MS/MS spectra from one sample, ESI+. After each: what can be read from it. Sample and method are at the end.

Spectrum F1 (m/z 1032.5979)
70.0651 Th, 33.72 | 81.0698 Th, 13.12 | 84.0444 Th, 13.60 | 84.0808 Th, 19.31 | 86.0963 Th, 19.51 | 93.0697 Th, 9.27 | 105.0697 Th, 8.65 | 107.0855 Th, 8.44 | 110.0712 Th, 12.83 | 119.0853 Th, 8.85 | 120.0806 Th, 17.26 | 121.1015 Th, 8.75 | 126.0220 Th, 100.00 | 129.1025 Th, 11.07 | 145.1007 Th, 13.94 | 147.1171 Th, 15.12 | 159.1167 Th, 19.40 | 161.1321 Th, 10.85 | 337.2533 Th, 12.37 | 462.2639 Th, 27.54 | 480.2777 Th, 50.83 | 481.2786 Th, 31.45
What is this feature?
Low-mass fragments fit 161.1321 C12H17+, 159.1167 C12H15+, 147.1171 C11H15+, 145.1007 C11H13+, 129.1025 C6H13N2O+, 121.1015 C9H13+, 120.0806 C8H10N+, 119.0853 C9H11+, 110.0712 C5H8N3+, 107.0855 C8H11+, 105.0697 C8H9+, 93.0697 C7H9+, 86.0963 C5H12N+, 84.0808 C5H10N+, 84.0444 C4H6NO+, 81.0698 C6H9+, 70.0651 C4H8N+. Commonly read as 120.0806 (phenylalanine immonium), 86.0963 (leucine or isoleucine immonium), 84.0808 (lysine or pipecolate immonium), though other structures fit. It comes off at 5.4 min.

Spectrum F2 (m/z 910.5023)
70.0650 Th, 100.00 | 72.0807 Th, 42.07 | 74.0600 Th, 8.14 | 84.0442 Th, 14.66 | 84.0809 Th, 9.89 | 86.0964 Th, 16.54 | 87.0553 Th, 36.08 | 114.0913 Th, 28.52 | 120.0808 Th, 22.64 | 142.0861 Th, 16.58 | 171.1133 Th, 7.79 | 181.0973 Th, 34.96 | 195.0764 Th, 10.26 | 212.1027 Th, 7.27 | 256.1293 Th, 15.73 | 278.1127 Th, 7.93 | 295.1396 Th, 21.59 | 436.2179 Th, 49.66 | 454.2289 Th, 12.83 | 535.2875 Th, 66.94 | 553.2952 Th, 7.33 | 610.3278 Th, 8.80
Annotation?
Low-mass fragments fit 142.0861 C7H12NO2+, 120.0808 C8H10N+, 114.0913 C6H12NO+, 87.0553 C3H7N2O+, 86.0964 C5H12N+, 84.0809 C5H10N+, 84.0442 C4H6NO+, 74.0600 C3H8NO+, 72.0807 C4H10N+, 70.0650 C4H8N+. Commonly read as 120.0808 (phenylalanine immonium), 86.0964 (leucine or isoleucine immonium), 70.0650 (proline immonium), though other structures fit. It comes off at 5.4 min.

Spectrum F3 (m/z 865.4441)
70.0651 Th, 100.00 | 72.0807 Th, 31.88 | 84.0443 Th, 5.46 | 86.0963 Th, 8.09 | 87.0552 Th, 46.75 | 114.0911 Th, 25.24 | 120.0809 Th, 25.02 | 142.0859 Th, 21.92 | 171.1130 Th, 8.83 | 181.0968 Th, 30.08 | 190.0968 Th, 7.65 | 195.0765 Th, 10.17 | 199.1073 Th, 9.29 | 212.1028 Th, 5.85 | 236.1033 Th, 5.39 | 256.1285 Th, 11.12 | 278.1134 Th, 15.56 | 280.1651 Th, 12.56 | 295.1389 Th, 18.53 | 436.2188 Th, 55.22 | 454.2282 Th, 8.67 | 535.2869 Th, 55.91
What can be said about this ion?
Low-mass fragments fit 171.1130 C8H15N2O2+, 142.0859 C7H12NO2+, 120.0809 C8H10N+, 114.0911 C6H12NO+, 87.0552 C3H7N2O+, 86.0963 C5H12N+, 84.0443 C4H6NO+, 72.0807 C4H10N+, 70.0651 C4H8N+. Commonly read as 120.0809 (phenylalanine immonium), 70.0651 (proline immonium), though other structures fit. It comes off at 5.4 min.

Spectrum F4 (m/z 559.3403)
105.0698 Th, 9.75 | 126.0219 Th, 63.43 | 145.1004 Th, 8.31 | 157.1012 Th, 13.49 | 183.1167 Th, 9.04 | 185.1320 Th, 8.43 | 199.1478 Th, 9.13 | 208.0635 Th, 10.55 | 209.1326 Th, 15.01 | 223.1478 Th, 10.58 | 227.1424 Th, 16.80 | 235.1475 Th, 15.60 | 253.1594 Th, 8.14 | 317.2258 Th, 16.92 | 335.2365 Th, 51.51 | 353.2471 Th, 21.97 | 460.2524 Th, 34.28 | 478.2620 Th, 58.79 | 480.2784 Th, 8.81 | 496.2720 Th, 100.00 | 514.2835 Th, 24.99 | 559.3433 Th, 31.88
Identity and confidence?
Mass differences fit C2H7N to 514.2835. Low-mass fragments fit 157.1012 C12H13+, 105.0698 C8H9+. Tentative formulas, best first: C28H51N2O7S+ (97% of fragment height). It comes off at 5.2 min.

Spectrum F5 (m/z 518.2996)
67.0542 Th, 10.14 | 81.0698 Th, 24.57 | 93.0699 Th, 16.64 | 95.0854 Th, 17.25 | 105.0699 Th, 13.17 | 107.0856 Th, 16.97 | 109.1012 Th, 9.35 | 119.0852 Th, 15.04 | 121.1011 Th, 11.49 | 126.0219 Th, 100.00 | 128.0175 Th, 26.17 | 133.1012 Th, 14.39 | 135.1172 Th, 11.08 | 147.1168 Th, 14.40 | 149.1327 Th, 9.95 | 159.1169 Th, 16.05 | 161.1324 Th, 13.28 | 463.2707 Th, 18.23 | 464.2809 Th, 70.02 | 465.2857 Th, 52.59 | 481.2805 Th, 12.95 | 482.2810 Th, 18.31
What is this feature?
Low-mass fragments fit 161.1324 C12H17+, 159.1169 C12H15+, 149.1327 C11H17+, 147.1168 C11H15+, 135.1172 C10H15+, 133.1012 C10H13+, 121.1011 C9H13+, 119.0852 C9H11+, 109.1012 C8H13+, 107.0856 C8H11+, 105.0699 C8H9+, 95.0854 C7H11+, 93.0699 C7H9+, 81.0698 C6H9+, 67.0542 C5H7+. It comes off at 5.3 min.

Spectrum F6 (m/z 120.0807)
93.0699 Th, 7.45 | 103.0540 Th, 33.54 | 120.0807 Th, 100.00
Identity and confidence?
Ion formula C8H10N+; adduct and structure open. This scan alone may not settle the call. Estimated probability 0.98. It comes off at 5.3 min.
Fragment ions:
- 120.0807 C8H10N+ (precursor)
- 103.0540 C8H7+ (NH3 lost)
- 93.0699 C7H9+ (HCN lost)

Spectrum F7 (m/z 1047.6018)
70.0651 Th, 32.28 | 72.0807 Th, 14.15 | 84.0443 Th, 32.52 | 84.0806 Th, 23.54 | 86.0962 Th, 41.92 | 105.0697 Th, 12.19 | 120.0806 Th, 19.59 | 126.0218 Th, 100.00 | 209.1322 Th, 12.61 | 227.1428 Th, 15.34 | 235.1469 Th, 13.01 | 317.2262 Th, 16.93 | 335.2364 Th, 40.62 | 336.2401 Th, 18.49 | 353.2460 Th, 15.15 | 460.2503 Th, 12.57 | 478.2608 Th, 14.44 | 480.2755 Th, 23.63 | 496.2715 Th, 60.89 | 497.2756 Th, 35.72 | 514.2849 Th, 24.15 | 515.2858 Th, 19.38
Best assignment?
Low-mass fragments fit 120.0806 C8H10N+, 105.0697 C8H9+, 86.0962 C5H12N+, 84.0806 C5H10N+, 84.0443 C4H6NO+, 72.0807 C4H10N+, 70.0651 C4H8N+. Commonly read as 120.0806 (phenylalanine immonium), 86.0962 (leucine or isoleucine immonium), 84.0806 (lysine or pipecolate immonium), though other structures fit. It comes off at 5.2 min.

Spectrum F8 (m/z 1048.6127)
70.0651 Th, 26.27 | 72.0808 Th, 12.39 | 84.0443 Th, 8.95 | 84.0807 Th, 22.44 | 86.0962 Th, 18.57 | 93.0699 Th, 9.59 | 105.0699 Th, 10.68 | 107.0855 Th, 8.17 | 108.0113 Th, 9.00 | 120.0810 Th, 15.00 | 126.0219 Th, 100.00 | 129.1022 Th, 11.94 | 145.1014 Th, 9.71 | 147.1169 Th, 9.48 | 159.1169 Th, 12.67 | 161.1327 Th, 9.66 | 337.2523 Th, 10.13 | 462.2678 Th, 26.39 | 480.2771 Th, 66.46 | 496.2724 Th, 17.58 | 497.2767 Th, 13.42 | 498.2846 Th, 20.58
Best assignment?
Ion formula probably C52H94N3O14S2+. Another ion of the same compound would help confirm this. Estimated probability 0.76. It comes off at 5.3 min.
Fragment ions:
- 497.2767 C23H45O9S+
- 496.2724 C26H42NO6S+
- 480.2771 C26H42NO5S+
- 161.1327 C12H17+
- 159.1169 C12H15+
- 147.1169 C11H15+
- 145.1014 C11H13+
- 129.1022 C6H13N2O+
- 126.0219 C2H8NO3S+
- 120.0810 C8H10N+
- 108.0113 C2H6NO2S+
- 107.0855 C8H11+
- 105.0699 C8H9+
- 93.0699 C7H9+
- 86.0962 C5H12N+
- 84.0807 C5H10N+
- 84.0443 C4H6NO+
- 72.0808 C4H10N+
- 70.0651 C4H8N+

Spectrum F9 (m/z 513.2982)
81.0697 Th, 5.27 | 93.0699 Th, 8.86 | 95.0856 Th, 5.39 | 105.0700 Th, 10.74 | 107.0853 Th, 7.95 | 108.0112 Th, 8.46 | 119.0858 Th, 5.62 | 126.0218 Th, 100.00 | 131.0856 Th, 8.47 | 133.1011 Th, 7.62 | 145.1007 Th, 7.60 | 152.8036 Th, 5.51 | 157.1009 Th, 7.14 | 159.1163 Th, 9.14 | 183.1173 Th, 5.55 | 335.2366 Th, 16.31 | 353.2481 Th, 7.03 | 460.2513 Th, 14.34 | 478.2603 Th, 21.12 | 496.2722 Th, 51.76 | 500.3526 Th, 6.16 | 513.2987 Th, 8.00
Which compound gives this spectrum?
C26H45N2O6S+; most likely C26H41NO6S as [M+NH4]+. No structure assigned. Class: Steroids and steroid derivatives. Estimated probability 0.84. It comes off at 5.3 min.
Chance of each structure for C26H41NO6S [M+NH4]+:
- 11% CC(CCC(=O)NCCS(=O)(=O)O)C1CCC2C3C(=O)CC4CC(=O)CCC4(C)C3CCC12C (in silico)
- 3% CC(CCC(=O)NCCS(=O)(=O)O)C1CCC2C3CCC4CC(O)CCC4(C)C3=CC(=O)C12C (in silico)
- 86% none of these
Fragment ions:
- 513.2987 C26H45N2O6S+ (precursor)
- 496.2722 C26H42NO6S+ (NH3 lost)
- 478.2603 C26H40NO5S+ (H2O + NH3 lost)
- 460.2513 C26H38NO4S+ (2 H2O + NH3 lost)
- 353.2481 C24H33O2+
- 183.1173 C14H15+
- 159.1163 C12H15+
- 157.1009 C12H13+
- 145.1007 C11H13+
- 133.1011 C10H13+
- 131.0856 C10H11+
- 126.0218 C2H8NO3S+
- 119.0858 C9H11+
- 108.0112 C2H6NO2S+
- 107.0853 C8H11+
- 105.0700 C8H9+
- 95.0856 C7H11+
- 93.0699 C7H9+
- 81.0697 C6H9+

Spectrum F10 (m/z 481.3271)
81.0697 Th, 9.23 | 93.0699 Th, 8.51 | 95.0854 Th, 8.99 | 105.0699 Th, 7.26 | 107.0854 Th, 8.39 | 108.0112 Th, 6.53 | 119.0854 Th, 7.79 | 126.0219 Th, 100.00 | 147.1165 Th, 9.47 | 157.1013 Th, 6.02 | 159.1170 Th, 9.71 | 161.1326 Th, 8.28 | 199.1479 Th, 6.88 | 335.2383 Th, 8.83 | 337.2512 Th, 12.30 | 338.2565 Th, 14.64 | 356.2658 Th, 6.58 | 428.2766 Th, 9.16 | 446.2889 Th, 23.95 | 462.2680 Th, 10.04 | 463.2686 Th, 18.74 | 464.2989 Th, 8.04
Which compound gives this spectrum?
Ion formula probably C26H45N2O6+. Class: Steroids and steroid derivatives. Estimated probability 0.69. It comes off at 5.4 min.
Fragment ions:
- 464.2989 C26H42NO6+ (NH3 lost)
- 446.2889 C26H40NO5+ (H2O + NH3 lost)
- 338.2565 C19H34N2O3+•
- 337.2512 C24H33O+
- 199.1479 C15H19+
- 161.1326 C12H17+
- 159.1170 C12H15+
- 157.1013 C12H13+
- 147.1165 C11H15+
- 119.0854 C9H11+
- 107.0854 C8H11+
- 105.0699 C8H9+
- 95.0854 C7H11+
- 93.0699 C7H9+
- 81.0697 C6H9+

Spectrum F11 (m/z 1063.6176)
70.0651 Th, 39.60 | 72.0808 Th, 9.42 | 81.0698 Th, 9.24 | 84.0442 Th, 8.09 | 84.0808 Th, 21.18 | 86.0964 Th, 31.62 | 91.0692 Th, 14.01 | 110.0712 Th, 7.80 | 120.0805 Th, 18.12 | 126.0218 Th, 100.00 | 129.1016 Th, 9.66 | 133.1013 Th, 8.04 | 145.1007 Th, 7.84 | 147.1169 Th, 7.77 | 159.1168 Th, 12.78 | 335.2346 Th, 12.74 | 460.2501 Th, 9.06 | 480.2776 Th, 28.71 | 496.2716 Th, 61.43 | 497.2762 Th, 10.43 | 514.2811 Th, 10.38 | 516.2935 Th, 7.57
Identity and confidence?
Low-mass fragments fit 159.1168 C12H15+, 147.1169 C11H15+, 145.1007 C11H13+, 133.1013 C10H13+, 120.0805 C8H10N+, 110.0712 C5H8N3+, 86.0964 C5H12N+, 84.0808 C5H10N+, 84.0442 C4H6NO+, 81.0698 C6H9+, 72.0808 C4H10N+, 70.0651 C4H8N+. Commonly read as 120.0805 (phenylalanine immonium), 86.0964 (leucine or isoleucine immonium), 84.0808 (lysine or pipecolate immonium), though other structures fit. It comes off at 5.3 min.

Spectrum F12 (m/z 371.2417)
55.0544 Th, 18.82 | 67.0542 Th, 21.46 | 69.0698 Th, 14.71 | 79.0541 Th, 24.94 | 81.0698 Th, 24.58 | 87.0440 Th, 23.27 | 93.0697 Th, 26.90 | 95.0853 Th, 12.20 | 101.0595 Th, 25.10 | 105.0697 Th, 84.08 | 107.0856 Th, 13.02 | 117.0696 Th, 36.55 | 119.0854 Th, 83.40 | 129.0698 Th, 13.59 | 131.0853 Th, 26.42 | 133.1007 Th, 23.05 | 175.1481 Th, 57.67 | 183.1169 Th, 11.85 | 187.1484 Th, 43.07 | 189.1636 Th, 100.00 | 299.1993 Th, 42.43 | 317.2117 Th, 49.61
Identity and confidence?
Ion formula probably C20H35O6+. Another ion of the same compound would help confirm this. Estimated probability 0.54. It comes off at 5.3 min.
Fragment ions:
- 317.2117 C20H29O3+ (3 H2O lost)
- 299.1993 C20H27O2+ (H8O4 lost)
- 189.1636 C14H21+
- 187.1484 C14H19+
- 183.1169 C14H15+
- 175.1481 C13H19+
- 133.1007 C10H13+
- 131.0853 C10H11+
- 129.0698 C10H9+
- 119.0854 C9H11+
- 117.0696 C9H9+
- 107.0856 C8H11+
- 105.0697 C8H9+
- 101.0595 C5H9O2+
- 95.0853 C7H11+
- 93.0697 C7H9+
- 87.0440 C4H7O2+
- 81.0698 C6H9+
- 79.0541 C6H7+
- 69.0698 C5H9+
- 67.0542 C5H7+
- 55.0544 C4H7+

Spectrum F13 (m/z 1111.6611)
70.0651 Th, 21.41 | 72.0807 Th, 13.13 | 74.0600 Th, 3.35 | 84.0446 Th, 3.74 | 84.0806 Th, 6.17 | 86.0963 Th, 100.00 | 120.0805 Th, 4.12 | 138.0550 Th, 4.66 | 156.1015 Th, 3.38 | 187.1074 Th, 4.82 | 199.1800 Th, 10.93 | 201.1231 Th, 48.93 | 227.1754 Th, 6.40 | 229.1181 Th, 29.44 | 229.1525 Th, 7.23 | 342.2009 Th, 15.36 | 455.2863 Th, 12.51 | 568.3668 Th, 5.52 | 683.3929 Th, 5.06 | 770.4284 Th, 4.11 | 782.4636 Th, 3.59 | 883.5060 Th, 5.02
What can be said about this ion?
Low-mass fragments fit 86.0963 C5H12N+, 84.0806 C5H10N+, 72.0807 C4H10N+, 70.0651 C4H8N+. Commonly read as 86.0963 (leucine or isoleucine immonium), 70.0651 (proline immonium), though other structures fit. It comes off at 5.4 min.

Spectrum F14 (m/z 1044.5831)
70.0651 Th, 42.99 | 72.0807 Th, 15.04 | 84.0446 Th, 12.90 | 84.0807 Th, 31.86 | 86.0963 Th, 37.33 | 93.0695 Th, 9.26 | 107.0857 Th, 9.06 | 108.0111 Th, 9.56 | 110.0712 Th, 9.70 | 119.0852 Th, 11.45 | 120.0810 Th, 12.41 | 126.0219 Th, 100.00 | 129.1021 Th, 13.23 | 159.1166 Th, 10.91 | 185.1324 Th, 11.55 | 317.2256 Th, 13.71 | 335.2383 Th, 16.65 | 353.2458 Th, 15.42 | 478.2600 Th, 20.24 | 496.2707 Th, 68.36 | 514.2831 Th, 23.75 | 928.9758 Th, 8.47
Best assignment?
C52H90N3O14S2+; most likely C26H43NO7S as [2M+NH4]+. No structure assigned. Class: Steroids and steroid derivatives. Another ion of the same compound would help confirm this. Estimated probability 0.88. It comes off at 5.3 min.
Fragment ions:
- 335.2383 C19H33N3S+•
- 185.1324 C14H17+
- 159.1166 C12H15+
- 129.1021 C6H13N2O+
- 126.0219 C2H8NO3S+
- 120.0810 C8H10N+
- 119.0852 C9H11+
- 110.0712 C5H8N3+
- 108.0111 C2H6NO2S+
- 107.0857 C8H11+
- 93.0695 C7H9+
- 86.0963 C5H12N+
- 84.0807 C5H10N+
- 84.0446 C4H6NO+
- 72.0807 C4H10N+
- 70.0651 C4H8N+

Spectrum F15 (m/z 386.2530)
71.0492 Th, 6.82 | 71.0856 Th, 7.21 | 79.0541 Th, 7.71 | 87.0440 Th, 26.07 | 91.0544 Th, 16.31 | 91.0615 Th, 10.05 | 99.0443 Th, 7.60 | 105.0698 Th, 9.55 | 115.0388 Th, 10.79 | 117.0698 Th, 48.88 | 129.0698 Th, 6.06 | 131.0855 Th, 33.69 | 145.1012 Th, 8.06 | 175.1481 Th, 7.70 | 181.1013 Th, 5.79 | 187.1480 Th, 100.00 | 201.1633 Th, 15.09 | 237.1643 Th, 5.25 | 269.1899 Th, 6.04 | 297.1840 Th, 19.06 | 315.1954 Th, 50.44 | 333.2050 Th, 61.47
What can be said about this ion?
C20H36NO6+; most likely C20H32O6 as [M+NH4]+. No structure assigned. Estimated probability 0.90. It comes off at 5.4 min.
Fragment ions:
- 333.2050 C20H29O4+ (2 H2O + NH3 lost)
- 315.1954 C20H27O3+ (H9NO3 lost)
- 297.1840 C20H25O2+ (H11NO4 lost)
- 269.1899 C19H25O+
- 237.1643 C18H21+
- 201.1633 C15H21+
- 187.1480 C14H19+
- 181.1013 C14H13+
- 175.1481 C13H19+
- 145.1012 C11H13+
- 131.0855 C10H11+
- 129.0698 C10H9+
- 117.0698 C9H9+
- 115.0388 C5H7O3+
- 105.0698 C8H9+
- 99.0443 C5H7O2+
- 91.0544 C7H7+
- 87.0440 C4H7O2+
- 79.0541 C6H7+
- 71.0856 C5H11+
- 71.0492 C4H7O+

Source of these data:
Source: Mus musculus
Mass spectrometer: Q Exactive
Genotype: wild type
Material: duodenum
Extract: 70% methanol
Title: BAAT knockout mouse metabolome
Tags: Mouse, bile acid, BAAT
